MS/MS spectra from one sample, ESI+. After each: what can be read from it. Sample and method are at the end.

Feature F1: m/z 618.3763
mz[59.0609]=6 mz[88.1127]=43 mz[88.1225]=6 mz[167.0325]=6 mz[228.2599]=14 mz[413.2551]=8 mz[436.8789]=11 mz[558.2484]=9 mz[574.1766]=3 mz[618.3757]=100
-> Low-mass fragments fit 88.1127 C5H14N+, 59.0609 C2H7N2+. No formula scored well. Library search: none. It comes off at 3.6 min.

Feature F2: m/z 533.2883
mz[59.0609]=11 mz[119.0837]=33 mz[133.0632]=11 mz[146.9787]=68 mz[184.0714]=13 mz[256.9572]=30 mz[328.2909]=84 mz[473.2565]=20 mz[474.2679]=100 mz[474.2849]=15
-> Low-mass fragments fit 59.0609 C2H7N2+. No formula scored well. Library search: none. It comes off at 1.7 min.

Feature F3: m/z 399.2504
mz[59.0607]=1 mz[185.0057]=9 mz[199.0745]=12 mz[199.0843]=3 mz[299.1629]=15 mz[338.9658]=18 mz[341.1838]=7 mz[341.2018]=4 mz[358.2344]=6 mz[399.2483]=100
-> The ion is C18H40O7P+. This scan alone may not settle the call. It comes off at 3.2 min.

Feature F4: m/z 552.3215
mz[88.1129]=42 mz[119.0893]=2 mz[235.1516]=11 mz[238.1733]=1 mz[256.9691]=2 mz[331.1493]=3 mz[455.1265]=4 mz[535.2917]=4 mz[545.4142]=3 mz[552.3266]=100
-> Low-mass fragments fit 88.1129 C5H14N+. No formula scored well. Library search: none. It comes off at 2.4 min.

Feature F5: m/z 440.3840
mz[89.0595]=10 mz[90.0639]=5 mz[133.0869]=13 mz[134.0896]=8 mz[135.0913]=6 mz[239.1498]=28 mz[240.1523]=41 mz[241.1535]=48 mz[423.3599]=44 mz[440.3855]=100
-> Best ion formula, uncertain: C23H52NO6+. What was isolated is the M+2 isotope of that ion. It comes off at 2.1 min.

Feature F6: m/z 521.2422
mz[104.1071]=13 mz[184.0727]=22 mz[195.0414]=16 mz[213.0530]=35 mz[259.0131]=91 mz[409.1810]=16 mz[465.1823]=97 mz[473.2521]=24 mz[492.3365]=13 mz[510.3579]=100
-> Neutral losses: C4H8 to 465.1823. Low-mass fragments fit 104.1071 C5H14NO+. No formula scored well. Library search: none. It comes off at 1.9 min.

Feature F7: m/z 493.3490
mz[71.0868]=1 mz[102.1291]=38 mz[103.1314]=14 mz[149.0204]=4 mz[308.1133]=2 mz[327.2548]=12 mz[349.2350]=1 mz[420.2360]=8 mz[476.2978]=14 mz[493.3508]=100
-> The ion is C27H50NaO6+. It comes off at 3.5 min.

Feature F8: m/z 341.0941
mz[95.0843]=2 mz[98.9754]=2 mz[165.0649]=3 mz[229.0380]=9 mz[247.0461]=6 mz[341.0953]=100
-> Ion C19H18O4P+, likely [M+H]+ of C19H17O4P; structure open. It comes off at 6.4 min.

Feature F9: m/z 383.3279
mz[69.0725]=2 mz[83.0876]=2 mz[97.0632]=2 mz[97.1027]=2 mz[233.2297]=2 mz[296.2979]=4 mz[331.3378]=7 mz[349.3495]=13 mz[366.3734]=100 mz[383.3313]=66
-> Best ion formula, uncertain: C27H43O+. The call may need more than this one scan. Much of the strong signal is not assigned to this ion. It comes off at 5.4 min.

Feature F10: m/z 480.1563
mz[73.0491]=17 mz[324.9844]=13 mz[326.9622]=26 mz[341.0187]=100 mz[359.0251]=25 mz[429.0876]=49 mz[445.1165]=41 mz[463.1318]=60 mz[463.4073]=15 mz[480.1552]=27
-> Likely siloxane background ion. (p = 0.95). It comes off at 3.6 min.

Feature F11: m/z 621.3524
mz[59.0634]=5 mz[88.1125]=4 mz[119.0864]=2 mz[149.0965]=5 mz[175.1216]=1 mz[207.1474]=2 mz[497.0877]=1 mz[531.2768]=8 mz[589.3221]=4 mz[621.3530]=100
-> Low-mass fragments fit 119.0864 C9H11+, 88.1125 C5H14N+. No formula scored well. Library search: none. It comes off at 1.7 min.

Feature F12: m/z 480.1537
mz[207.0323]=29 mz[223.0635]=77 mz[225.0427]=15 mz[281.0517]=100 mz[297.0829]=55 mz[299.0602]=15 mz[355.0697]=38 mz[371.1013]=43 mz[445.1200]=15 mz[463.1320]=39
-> Neutral losses: H2O + NH3 to 445.1200. No formula scored well. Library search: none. It comes off at 2.1 min.

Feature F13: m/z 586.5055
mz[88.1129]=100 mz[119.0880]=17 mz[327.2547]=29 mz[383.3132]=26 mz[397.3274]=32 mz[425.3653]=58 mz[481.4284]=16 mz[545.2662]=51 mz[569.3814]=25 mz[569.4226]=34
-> Best ion formula, uncertain: C34H68NO6+. (p = 0.58). It comes off at 2.9 min.
Peak assignments: 327.2547 C19H35O4+; 383.3132 C23H43O4+; 425.3653 C26H49O4+

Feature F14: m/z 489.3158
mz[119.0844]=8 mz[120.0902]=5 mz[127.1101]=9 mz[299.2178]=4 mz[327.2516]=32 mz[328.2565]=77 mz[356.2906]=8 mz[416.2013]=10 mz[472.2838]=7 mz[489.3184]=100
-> Best ion formula, uncertain: C24H50KO7+. This ion alone may not settle the call. It comes off at 1.7 min.

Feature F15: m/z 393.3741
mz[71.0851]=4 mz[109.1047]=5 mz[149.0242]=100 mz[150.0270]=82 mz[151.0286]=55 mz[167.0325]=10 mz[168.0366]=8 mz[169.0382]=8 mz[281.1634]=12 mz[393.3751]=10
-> Best ion formula, uncertain: C26H49O2+. This ion alone may not settle the call. Much of the strong signal is not assigned to this ion. It comes off at 4.6 min.

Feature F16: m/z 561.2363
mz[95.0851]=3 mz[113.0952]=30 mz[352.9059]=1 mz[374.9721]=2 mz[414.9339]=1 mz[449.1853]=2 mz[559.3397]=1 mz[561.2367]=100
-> Tentative formulas, best first: C22H41O16+ 0.12. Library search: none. It comes off at 3.0 min.

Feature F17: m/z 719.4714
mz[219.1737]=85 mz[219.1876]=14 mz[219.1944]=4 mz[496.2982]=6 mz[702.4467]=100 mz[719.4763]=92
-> Neutral losses: NH3 to 702.4467. Tentative formulas, best first: C42H63N4O6+ 0.10; C36H67N2O12+ 0.09. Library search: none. It comes off at 5.3 min.

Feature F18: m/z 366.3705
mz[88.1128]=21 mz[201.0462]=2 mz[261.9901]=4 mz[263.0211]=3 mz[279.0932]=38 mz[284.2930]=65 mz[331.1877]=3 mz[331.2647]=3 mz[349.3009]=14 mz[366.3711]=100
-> Ion C24H48NO+, likely [M+H]+ of C24H47NO; structure open. (p = 0.81). It comes off at 5.2 min.
Candidates for C24H47NO [M+H]+, with the chance of each: N-cyclohexyloctadecanamide, CCCCCCCCCCCCCCCCCC(=O)NC1CCCCC1 0.51; amylamine-C19:1, CCCCCCCCC=CCCCCCCCCC(=O)NCCCCC 0.05; something else 0.44
Peak assignments: 88.1128 C5H14N+; 284.2930 C18H38NO+ loss of C6H10; 366.3711 precursor

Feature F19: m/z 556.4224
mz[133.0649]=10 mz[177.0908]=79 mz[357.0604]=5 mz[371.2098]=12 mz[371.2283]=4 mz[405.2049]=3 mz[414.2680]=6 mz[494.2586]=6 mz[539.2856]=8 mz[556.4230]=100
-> Tentative formulas, best first: C31H58NO7+ 0.12. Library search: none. It comes off at 3.7 min.

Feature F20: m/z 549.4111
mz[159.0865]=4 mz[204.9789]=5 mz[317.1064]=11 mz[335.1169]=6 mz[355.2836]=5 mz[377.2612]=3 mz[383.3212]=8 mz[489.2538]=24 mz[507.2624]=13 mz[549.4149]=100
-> The ion is C31H58NaO6+. This ion alone may not settle the call. It comes off at 6.1 min.

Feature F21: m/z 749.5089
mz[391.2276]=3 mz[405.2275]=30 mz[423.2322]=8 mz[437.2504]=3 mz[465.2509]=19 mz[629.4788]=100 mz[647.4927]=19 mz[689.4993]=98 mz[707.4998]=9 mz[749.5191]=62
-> Tentative formulas, best first: C43H74O8P+ 0.27. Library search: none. It comes off at 3.2 min.

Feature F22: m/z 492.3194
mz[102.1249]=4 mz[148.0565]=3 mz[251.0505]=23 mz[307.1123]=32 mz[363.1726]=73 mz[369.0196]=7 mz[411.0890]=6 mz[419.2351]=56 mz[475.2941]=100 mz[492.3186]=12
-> Likely bis(2,4-ditert-butylphenyl) hydrogen phosphate, CC(C)(C)c1ccc(OP(=O)(O)Oc2ccc(C(C)(C)C)cc2C(C)(C)C)c(C(C)(C)C)c1 (C28H43O4P, [M+NH4]+). Class: Organic phosphoric acids and derivatives. (p = 0.73). It comes off at 3.2 min.
Candidates for C28H43O4P [M+NH4]+, with the chance of each: bis(2,4-ditert-butylphenyl) hydrogen phosphate, CC(C)(C)c1ccc(OP(=O)(O)Oc2ccc(C(C)(C)C)cc2C(C)(C)C)c(C(C)(C)C)c1 0.73; something else 0.27
Peak assignments: 307.1123 C16H20O4P+; 363.1726 C20H28O4P+; 419.2351 C24H36O4P+ loss of C4H11N; 475.2941 C28H44O4P+ loss of NH3; 492.3186 precursor

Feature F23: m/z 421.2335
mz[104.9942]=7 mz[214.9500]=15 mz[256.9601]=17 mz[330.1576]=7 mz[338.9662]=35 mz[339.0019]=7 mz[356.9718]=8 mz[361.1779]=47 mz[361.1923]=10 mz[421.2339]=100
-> Best ion formula, uncertain: C18H39NaO7P+. This ion alone may not settle the call. It comes off at 1.5 min.

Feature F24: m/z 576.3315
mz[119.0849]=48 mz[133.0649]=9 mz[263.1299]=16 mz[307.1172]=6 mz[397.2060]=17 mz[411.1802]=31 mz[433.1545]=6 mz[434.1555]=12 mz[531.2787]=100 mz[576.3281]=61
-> Neutral losses: C2H7N to 531.2787. Tentative formulas, best first: C35H46NO6+ 0.29. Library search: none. It comes off at 3.0 min.

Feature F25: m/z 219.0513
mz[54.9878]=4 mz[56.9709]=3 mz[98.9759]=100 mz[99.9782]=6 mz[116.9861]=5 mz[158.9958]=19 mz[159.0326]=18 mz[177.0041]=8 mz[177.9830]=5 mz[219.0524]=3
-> Likely metal adduct ion. (p = 0.60). It comes off at 5.2 min.

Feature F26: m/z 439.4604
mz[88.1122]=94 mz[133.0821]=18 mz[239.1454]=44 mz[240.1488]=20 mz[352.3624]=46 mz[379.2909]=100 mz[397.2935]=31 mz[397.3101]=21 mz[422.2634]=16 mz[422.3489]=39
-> Best ion formula, uncertain: C28H59N2O+. This scan alone may not settle the call. It comes off at 5.2 min.

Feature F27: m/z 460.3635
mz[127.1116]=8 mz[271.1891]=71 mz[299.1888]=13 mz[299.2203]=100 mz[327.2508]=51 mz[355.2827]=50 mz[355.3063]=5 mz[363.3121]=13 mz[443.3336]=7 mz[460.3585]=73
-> Tentative formulas, best first: C25H50NO6+ 0.87. If C25H50NO6+: assigned ions: 363.3121 C20H43O5+, 355.2827 C21H39O4+, 327.2508 C19H35O4+, 299.2203 C17H31O4+, 271.1891 C15H27O4+, 127.1116 C8H15O+. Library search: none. It comes off at 3.0 min.

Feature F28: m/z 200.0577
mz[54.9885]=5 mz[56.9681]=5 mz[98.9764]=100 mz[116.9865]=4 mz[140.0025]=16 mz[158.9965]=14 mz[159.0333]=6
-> Probably not a sample metabolite as such: calcium adduct ion, CaC7H14NO3+. (p = 0.58). It comes off at 3.0 min.

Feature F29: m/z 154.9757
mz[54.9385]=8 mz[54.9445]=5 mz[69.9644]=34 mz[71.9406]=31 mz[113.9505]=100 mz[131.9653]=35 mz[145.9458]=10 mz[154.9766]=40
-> Likely inorganic or metal-containing ion. (p = 0.80). It comes off at 1.8 min.

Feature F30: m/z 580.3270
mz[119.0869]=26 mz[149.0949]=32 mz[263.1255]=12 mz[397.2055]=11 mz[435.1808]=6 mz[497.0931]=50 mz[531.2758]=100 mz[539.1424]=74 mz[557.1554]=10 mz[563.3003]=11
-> Neutral losses: NH3 to 563.3003. Low-mass fragments fit 119.0869 C9H11+. No formula scored well. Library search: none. It comes off at 1.7 min.

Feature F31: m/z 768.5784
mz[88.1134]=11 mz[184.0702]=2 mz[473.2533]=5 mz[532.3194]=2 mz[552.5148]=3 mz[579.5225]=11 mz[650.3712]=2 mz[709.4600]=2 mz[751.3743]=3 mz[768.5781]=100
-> Low-mass fragments fit 88.1134 C5H14N+. No formula scored well. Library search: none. It comes off at 5.9 min.

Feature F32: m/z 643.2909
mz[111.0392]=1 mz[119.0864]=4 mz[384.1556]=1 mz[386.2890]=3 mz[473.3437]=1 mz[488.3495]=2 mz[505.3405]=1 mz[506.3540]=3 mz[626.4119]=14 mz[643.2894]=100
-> The ion is C33H50NaO7P2+. This ion alone may not settle the call. It comes off at 4.6 min.

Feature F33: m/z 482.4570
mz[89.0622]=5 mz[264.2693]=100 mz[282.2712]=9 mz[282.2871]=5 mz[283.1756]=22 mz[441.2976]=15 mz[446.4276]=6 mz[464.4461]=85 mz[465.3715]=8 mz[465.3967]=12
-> Neutral losses: H2O to 464.4461. Tentative formulas, best first: C30H60NO3+ 0.90. The first would be C30H59NO3 as [M+H]+. If C30H60NO3+: peaks explained: 464.4461 C30H58NO2+, 264.2693 C18H34N+. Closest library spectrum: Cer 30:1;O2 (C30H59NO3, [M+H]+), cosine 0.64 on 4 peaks; too weak to name it. It comes off at 5.5 min.

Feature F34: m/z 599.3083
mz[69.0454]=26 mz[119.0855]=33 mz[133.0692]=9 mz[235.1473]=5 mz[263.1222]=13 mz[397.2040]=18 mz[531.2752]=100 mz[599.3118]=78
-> Low-mass fragments fit 119.0855 C9H11+, 69.0454 C3H5N2+. No formula scored well. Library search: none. It comes off at 2.8 min.

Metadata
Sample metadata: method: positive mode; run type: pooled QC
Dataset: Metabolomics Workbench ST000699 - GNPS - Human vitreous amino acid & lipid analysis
Tags: Metabolomics Workbench, ST000699, MS analysis
